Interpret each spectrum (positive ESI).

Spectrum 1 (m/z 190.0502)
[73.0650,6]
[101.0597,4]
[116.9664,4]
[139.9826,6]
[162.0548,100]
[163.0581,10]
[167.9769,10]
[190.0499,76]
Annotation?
[M+H]+ of C10H7NO3; best candidate, uncertain: Kynurenic acid, O=C(O)c1cc(=O)c2ccccc2[nH]1. Likely class: Quinolines and derivatives. Retention time: 2.7 min.
Possible structures for C10H7NO3 [M+H]+ (probability): Kynurenic acid, O=C(O)c1cc(=O)c2ccccc2[nH]1 0.54; 8-hydroxy-2-quinolinecarboxylic acid, O=C(O)c1ccc2cccc(O)c2n1 0.05; not listed 0.41

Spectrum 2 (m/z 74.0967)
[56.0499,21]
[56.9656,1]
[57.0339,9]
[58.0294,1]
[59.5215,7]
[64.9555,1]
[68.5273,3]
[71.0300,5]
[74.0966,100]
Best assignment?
Ion formula probably C4H12N+. This scan alone may not settle the call. Retention time: 2.7 min.

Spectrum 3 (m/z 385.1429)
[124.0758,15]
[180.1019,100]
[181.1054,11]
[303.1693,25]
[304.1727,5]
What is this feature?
Formula candidates: C17H25N2O6S+ (92% of fragment height). Retention time: 2.7 min.

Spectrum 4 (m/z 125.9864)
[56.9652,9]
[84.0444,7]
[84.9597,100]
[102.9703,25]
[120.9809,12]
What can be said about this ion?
Reads as calcium adduct ion (CaC3H4NO2+). Retention time: 2.8 min.

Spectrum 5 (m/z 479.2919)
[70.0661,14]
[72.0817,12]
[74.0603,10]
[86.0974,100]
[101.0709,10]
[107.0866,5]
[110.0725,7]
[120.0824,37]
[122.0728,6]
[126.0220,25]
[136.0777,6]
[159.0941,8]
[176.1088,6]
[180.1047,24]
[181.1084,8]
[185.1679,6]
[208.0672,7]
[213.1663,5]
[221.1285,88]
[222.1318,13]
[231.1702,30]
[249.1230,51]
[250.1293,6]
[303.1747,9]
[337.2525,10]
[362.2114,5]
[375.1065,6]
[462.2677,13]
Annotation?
Losses from the precursor: NH3 to 462.2677. Small ions: 101.0709 C4H9N2O+, 86.0974 C5H12N+, 74.0603 C3H8NO+, 72.0817 C4H10N+, 70.0661 C4H8N+. Retention time: 2.8 min.

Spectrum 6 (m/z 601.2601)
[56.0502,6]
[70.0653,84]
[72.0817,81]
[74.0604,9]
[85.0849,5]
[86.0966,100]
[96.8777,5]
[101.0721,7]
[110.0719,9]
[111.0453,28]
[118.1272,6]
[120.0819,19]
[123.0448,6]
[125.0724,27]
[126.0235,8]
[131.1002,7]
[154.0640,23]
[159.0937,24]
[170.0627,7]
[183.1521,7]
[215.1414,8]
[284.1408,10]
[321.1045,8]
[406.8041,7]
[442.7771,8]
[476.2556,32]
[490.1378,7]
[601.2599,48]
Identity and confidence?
Peaks explained: 86.0966 C5H12N+, 72.0817 C4H10N+, 70.0653 C4H8N+. Ion formula probably C32H37N6O4S+. Retention time: 2.8 min.
Possible structures for C32H36N6O4S [M+H]+ (probability): CNC(=O)c1ccccc1Sc1ccc2c(C#Cc3ccc(NC(=O)NCCOCCOCCN(C)C)cc3)[nH]nc2c1 0.23; not listed 0.77

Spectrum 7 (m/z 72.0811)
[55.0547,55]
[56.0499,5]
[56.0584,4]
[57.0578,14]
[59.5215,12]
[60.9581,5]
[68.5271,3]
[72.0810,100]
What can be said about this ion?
Main product ions: 56.0499 C3H6N+, 55.0547 C4H7+. Ion formula probably C4H10N+. May be an in-source fragment. Retention time: 2.8 min.

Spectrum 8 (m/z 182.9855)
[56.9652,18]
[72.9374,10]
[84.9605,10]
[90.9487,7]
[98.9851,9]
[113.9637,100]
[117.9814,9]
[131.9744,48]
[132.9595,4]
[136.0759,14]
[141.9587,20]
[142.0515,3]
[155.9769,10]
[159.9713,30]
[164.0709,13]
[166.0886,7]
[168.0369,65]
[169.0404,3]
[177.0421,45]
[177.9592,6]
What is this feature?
Reads as iron adduct ion (FeC5H7N2O2+). This scan alone may not settle the call. Retention time: 2.8 min.

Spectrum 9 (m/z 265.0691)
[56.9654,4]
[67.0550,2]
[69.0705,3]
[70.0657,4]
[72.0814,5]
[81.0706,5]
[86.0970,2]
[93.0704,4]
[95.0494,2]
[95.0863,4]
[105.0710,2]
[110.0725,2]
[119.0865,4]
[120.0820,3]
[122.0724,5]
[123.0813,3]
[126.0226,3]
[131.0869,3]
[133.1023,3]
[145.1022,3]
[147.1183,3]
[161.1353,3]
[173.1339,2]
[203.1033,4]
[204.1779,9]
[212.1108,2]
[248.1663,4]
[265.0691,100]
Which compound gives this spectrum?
Composition C12H10N4NaO2+; not identified further. Another ion of the same compound would help confirm this. Retention time: 2.8 min.

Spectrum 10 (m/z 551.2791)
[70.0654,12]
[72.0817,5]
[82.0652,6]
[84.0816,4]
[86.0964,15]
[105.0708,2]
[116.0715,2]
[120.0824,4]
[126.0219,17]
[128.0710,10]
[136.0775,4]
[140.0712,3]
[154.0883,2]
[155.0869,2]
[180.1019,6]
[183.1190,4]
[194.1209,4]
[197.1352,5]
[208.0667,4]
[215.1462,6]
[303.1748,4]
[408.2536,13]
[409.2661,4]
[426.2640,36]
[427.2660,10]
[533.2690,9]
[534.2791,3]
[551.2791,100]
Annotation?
Losses from the precursor: H2O to 533.2690. Small ions: 128.0710 C6H10NO2+, 86.0964 C5H12N+, 82.0652 C5H8N+, 72.0817 C4H10N+, 70.0654 C4H8N+. Retention time: 2.8 min.

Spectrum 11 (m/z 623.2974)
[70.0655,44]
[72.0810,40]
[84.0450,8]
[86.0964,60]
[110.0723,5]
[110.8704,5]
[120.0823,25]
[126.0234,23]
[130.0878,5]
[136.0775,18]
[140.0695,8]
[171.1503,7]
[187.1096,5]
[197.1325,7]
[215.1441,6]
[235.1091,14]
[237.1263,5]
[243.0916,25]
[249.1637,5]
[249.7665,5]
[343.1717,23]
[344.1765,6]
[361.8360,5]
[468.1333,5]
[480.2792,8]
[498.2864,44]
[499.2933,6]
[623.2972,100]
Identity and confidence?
Small ions: 171.1503 C9H19N2O+, 86.0964 C5H12N+, 84.0450 C4H6NO+, 72.0810 C4H10N+, 70.0655 C4H8N+. Retention time: 2.8 min.

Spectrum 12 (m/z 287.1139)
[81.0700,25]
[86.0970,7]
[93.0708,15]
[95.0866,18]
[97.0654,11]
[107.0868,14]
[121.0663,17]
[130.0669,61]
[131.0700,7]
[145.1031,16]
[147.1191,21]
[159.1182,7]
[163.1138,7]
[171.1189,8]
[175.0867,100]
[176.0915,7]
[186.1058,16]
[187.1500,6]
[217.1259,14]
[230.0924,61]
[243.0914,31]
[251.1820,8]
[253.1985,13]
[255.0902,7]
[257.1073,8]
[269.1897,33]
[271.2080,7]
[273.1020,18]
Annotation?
Composition C14H15N4O3+; not identified further. This scan alone may not settle the call. Retention time: 2.8 min.

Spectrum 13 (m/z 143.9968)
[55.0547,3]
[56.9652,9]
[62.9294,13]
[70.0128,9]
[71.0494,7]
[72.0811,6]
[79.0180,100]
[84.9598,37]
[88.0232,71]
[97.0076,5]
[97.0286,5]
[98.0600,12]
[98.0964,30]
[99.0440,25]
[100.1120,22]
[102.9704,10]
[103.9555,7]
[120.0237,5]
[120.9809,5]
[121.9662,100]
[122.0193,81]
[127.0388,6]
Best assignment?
Reads as inorganic or metal-containing ion. This scan alone may not settle the call. Retention time: 2.8 min.

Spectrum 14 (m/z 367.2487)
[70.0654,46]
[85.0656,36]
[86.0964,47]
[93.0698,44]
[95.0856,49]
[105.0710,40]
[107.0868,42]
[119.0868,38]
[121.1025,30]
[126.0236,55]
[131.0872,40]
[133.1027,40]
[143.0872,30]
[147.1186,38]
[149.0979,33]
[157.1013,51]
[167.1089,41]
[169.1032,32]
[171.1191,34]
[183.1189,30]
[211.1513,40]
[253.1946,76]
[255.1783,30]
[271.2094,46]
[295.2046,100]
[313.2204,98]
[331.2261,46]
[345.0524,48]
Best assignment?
Small ions: 157.1013 C12H13+, 95.0856 C7H11+, 93.0698 C7H9+, 86.0964 C5H12N+, 70.0654 C4H8N+. Retention time: 2.8 min.

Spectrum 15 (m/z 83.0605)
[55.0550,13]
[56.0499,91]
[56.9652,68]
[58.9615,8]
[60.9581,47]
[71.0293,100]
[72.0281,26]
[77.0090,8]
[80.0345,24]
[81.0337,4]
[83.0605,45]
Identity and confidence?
Composition C4H7N2+; not identified further. This scan alone may not settle the call. Some main peaks are unassigned, so the spectrum may be mixed. Retention time: 2.8 min.

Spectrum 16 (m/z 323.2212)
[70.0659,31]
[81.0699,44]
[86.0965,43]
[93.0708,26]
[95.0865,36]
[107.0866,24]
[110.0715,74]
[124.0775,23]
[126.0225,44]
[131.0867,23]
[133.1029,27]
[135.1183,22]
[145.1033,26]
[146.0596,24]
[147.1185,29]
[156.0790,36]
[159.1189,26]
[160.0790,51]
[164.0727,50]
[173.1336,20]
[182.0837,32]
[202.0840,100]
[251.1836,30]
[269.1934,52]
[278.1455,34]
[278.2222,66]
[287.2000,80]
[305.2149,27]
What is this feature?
Losses from the precursor: 2 H2O to 287.2000. Small ions: 95.0865 C7H11+, 93.0708 C7H9+, 86.0965 C5H12N+, 81.0699 C6H9+, 70.0659 C4H8N+. Retention time: 2.8 min.

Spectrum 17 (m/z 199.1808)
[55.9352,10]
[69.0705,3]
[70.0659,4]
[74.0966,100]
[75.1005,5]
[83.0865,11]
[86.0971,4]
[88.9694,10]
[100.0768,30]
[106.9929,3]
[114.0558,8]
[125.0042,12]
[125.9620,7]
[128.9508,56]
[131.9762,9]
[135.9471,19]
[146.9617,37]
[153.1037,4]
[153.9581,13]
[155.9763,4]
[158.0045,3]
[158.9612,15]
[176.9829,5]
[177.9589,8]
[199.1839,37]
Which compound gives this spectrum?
Peaks explained: 100.0768 C5H10NO+, 83.0865 C6H11+, 74.0966 C4H12N+, 70.0659 C4H8N+. C11H23N2O+; most likely C11H22N2O as [M+H]+. No structure assigned. Retention time: 2.9 min.

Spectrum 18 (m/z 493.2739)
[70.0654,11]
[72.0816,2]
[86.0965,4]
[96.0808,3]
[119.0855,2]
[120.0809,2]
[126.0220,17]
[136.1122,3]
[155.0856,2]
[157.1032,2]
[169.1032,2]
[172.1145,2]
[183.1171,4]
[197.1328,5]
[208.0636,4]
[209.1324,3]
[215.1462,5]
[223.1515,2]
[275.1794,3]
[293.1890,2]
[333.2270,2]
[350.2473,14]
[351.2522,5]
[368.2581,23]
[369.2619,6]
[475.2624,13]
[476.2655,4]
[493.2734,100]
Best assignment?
Formula candidates: C26H41N2O5S+ (92% of fragment height). Losses from the precursor: H2O to 475.2624. Small ions: 155.0856 C12H11+, 136.1122 C9H14N+, 96.0808 C6H10N+, 86.0965 C5H12N+, 70.0654 C4H8N+. Retention time: 2.9 min.

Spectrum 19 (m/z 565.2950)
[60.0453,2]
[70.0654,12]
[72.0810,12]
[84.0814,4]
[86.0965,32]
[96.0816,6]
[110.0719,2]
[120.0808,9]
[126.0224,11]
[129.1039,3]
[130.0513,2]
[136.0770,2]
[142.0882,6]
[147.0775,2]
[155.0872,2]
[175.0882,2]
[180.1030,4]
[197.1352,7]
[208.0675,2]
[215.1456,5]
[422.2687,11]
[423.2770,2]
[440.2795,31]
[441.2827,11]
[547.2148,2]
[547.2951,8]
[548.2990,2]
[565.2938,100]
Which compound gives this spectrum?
Small ions: 120.0808 C8H10N+, 96.0816 C6H10N+, 86.0965 C5H12N+, 72.0810 C4H10N+, 70.0654 C4H8N+. Retention time: 2.9 min.

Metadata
Organism: Mus musculus
MS platform: Q-Exactive
Study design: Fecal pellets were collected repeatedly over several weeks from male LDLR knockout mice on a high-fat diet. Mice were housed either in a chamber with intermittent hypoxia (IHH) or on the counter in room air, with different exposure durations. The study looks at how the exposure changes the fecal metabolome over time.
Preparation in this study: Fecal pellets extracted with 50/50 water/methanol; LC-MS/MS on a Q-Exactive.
Genotype: LDLR knockout
Medium: high-fat diet
Latitude and longitude as deposited: 32.84 N, 117.26 W
Cage: 11
Dose: 4 weeks
Material: feces
Extract: 50/50 water/methanol
Time: collection 7
Setting: On counter
Treatment: room air control
Project: Mouse Fecal Metabolites
